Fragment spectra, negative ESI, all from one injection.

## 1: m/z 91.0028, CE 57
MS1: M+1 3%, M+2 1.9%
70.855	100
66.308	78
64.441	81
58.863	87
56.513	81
Reads as inorganic or metal-containing ion. This scan alone may not settle the call. Eluted at 2.1 min.

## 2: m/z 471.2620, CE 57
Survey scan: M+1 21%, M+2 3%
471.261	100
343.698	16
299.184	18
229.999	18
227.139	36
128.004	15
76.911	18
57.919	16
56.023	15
Tentative composition C25H35N4O5-. Another ion of the same compound would help confirm this. Eluted at 2.0 min.

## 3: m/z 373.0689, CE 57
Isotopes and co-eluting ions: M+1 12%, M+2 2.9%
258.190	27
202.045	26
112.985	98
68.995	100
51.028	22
Tentatively PyroGlu-Met, CSCCC(NC(=O)C1CCC(=O)N1)C(=O)O or a related isomer (C10H16N2O4S, [M+CF3COO]-). Likely class: Carboxylic acids and derivatives. Another ion of the same compound would help confirm this. Eluted at 2.1 min.

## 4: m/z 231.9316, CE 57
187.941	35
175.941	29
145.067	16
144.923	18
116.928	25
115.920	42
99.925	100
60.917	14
Reads as inorganic or metal-containing ion. Eluted at 2.1 min.

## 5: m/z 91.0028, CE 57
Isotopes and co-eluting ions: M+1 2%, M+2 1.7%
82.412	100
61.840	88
Reads as inorganic or metal-containing ion. This scan alone may not settle the call. Eluted at 2.1 min.

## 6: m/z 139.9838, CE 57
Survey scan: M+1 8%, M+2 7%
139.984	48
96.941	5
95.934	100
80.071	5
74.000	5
Tentatively Thiotaurine, NCCS(=O)(O)=S (C2H7NO2S2, [M-H]-). Likely class: Sulfonyls. Eluted at 2.1 min.
Possible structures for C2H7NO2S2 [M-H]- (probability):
Thiotaurine, NCCS(=O)(O)=S (0.53)
none of these (0.47)

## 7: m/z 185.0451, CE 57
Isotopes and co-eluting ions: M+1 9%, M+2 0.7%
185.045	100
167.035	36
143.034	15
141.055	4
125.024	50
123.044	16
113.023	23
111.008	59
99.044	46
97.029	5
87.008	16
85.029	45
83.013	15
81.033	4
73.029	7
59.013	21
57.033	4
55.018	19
Tentative composition C8H9O5-. This spectrum alone may not be enough to confirm it. Eluted at 2.0 min.

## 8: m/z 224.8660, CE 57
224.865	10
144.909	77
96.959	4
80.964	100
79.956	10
Reads as inorganic or metal-containing ion. Eluted at 2.0 min.

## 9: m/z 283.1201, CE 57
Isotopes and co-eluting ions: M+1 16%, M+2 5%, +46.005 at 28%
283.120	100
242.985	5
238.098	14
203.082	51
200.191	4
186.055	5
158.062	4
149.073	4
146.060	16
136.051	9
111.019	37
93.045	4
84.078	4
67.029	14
Peaks explained: 238.098 C14H12N3O-, 203.082 C11H11N2O2-, 146.060 C9H8NO-, 111.019 C4H3N2O2-. Likely CYCLO(-HIS-PHE), O=C1NC(Cc2cnc[nH]2)C(=O)NC1Cc1ccccc1 or a close isomer (C15H16N4O2, [M-H]-). Likely class: Carboxylic acids and derivatives. Eluted at 2.1 min.
Possible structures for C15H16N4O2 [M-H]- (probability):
CYCLO(-HIS-PHE), O=C1NC(Cc2cnc[nH]2)C(=O)NC1Cc1ccccc1 (0.73)
none of these (0.27)

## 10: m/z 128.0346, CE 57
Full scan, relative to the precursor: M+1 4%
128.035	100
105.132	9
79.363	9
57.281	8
Tentative composition C5H6NO3-. This scan alone may not settle the call. Eluted at 2.1 min.

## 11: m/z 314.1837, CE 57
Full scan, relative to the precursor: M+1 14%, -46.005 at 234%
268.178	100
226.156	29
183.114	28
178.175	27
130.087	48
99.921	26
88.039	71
Tentative composition C13H24N5O4-. Another ion of the same compound would help confirm this. Eluted at 2.1 min.

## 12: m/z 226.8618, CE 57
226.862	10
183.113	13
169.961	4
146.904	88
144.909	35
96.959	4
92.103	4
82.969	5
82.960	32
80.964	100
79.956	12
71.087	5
Reads as inorganic or metal-containing ion. The spectrum may be mixed. Eluted at 2.1 min.

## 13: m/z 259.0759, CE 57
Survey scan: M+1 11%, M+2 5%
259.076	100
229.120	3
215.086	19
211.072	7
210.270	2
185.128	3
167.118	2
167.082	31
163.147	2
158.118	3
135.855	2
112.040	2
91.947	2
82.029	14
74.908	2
Fragment formulas: 215.086 C9H15N2O2S-, 167.118 C9H15N2O-, 167.082 C8H11N2O2-, 112.040 C5H6NO2-, 82.029 C4H4NO-. Tentatively PyroGlu-Met, CSCCC(NC(=O)C1CCC(=O)N1)C(=O)O or a related isomer (C10H16N2O4S, [M-H]-). Likely class: Carboxylic acids and derivatives. Eluted at 2.1 min.
Possible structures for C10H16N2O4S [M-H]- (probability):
PyroGlu-Met, CSCCC(NC(=O)C1CCC(=O)N1)C(=O)O (0.70)
none of these (0.30)

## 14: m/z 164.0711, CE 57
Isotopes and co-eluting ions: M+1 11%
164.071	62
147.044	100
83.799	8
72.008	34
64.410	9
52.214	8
Assigned ions: 147.044 C9H7O2-, 72.008 C2H2NO2-. [M-H]- of C9H11NO2: Phenylalanine, NC(Cc1ccccc1)C(=O)O. Likely class: Carboxylic acids and derivatives. Eluted at 2.1 min.
Possible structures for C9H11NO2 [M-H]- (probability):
Phenylalanine, NC(Cc1ccccc1)C(=O)O (0.97)
none of these (0.03)

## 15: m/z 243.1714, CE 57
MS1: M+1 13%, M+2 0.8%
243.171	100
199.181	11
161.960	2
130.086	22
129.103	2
Fragments: 199.181 C11H23N2O-, 130.086 C6H12NO2-. C12H23N2O3-; most likely C12H24N2O3 as [M-H]-. No structure assigned. Likely class: Carboxylic acids and derivatives. Eluted at 2.1 min.
Possible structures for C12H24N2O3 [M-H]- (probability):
Leucylleucine, CC(C)CC(N)C(=O)NC(CC(C)C)C(=O)O (0.30)
H-Leu-Ile-OH, CCC(C)C(NC(=O)C(N)CC(C)C)C(=O)O (0.13)
H-Ile-Leu-OH, CCC(C)C(N)C(=O)NC(CC(C)C)C(=O)O (0.05)
Isoleucylisoleucine, CCC(C)C(N)C(=O)NC(C(=O)O)C(C)CC (0.04)
none of these (0.48)

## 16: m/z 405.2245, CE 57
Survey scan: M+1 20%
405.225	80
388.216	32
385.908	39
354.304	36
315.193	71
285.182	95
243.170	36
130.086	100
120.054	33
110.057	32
C18H33N2O8-; most likely C18H34N2O8 as [M-H]-. No structure assigned. Eluted at 2.1 min.

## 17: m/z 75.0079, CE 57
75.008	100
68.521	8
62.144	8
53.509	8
The ion is C2H3O3-. This scan alone may not settle the call. Eluted at 2.1 min.

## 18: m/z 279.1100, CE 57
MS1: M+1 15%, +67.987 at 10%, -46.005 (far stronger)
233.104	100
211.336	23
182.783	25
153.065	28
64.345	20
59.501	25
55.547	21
Main product ions: 233.104 C11H13N4O2-, 153.065 C7H9N2O2-. Tentative composition C12H15N4O4-. Eluted at 2.1 min.

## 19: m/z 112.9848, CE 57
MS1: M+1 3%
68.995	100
Likely Trifluoroacetic acid, O=C(O)C(F)(F)F (C2HF3O2, [M-H]-). Likely class: Carboxylic acids and derivatives. This scan alone may not settle the call. Eluted at 2.1 min.
Possible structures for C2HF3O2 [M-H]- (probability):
Trifluoroacetic acid, O=C(O)C(F)(F)F (0.77)
none of these (0.23)

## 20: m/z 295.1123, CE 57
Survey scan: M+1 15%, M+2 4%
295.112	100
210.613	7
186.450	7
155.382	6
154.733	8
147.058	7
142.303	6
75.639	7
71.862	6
Tentative composition C14H19N2O3S-. This scan alone may not settle the call. Eluted at 2.1 min.

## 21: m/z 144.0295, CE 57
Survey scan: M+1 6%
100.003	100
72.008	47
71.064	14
Assigned ions: 100.003 C3H2NO3-, 72.008 C2H2NO2-. C5H6NO4-; most likely C5H7NO4 as [M-H]-. No structure assigned. Eluted at 2.1 min.

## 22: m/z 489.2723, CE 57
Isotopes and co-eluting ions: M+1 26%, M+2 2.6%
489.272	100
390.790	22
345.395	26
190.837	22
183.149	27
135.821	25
Tentative composition C25H37N4O6-. This scan alone may not settle the call. Eluted at 2.1 min.

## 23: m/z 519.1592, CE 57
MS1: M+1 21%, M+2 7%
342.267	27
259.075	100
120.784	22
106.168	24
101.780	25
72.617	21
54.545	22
The ion is C20H31N4O8S2-. Another ion of the same compound would help confirm this. Much of the strong signal is not assigned to this ion. Eluted at 2.1 min.

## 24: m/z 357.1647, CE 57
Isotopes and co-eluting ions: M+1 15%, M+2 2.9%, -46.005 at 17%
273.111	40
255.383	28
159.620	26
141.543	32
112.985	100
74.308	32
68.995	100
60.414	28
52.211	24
The ion is C14H24F3N2O5-. Another ion of the same compound would help confirm this. Eluted at 2.0 min.

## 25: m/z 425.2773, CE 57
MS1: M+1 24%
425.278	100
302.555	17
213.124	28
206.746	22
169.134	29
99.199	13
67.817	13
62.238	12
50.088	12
The ion is C21H37N4O5-. This scan alone may not settle the call. Eluted at 2.1 min.

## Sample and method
Instrument: Thermo Q Exactive HF hybrid Orbitrap
Run type: medium control
Medium: Brain Heart Infusion
Dose: 20 µM
Material: bacterial growth medium
Treatment: vehicle (DMSO)
Run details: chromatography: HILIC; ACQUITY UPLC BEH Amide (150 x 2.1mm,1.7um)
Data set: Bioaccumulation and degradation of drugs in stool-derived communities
